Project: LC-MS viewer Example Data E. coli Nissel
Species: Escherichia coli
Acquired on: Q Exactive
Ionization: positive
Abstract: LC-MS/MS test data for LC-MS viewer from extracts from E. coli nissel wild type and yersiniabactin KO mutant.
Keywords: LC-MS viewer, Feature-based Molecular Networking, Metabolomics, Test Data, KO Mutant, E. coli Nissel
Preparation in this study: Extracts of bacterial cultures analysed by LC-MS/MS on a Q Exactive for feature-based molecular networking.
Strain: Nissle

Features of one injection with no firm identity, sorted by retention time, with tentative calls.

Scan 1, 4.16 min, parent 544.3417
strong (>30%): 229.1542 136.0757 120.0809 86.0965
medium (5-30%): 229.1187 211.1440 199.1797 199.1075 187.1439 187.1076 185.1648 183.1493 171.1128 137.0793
By mass alone: 136.0757 C8H10NO+, 120.0809 C8H10N+, 86.0965 C5H12N+. Often a marker: 136.0757 (tyrosine immonium), 120.0809 (phenylalanine immonium), 86.0965 (leucine or isoleucine immonium); isomers are possible. Ranked ion formulas (unconfirmed): C27H50N3O6S+, score 0.08. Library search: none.

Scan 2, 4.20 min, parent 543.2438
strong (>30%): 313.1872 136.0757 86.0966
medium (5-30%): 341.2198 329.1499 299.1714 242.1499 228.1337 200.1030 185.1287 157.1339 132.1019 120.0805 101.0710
By mass alone: 136.0757 C8H10NO+, 101.0710 C4H9N2O+, 86.0966 C5H12N+. Often a marker: 136.0757 (tyrosine immonium), 86.0966 (leucine or isoleucine immonium); isomers are possible. Formula: undetermined. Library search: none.

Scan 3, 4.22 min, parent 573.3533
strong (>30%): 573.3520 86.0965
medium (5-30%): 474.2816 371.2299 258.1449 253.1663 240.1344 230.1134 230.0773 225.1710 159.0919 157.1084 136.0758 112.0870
By mass alone: 159.0919 C10H11N2+, 112.0870 C5H10N3+, 86.0965 C5H12N+. Often a marker: 159.0919 (tryptophan immonium), 86.0965 (leucine or isoleucine immonium); isomers are possible. Formula: undetermined. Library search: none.
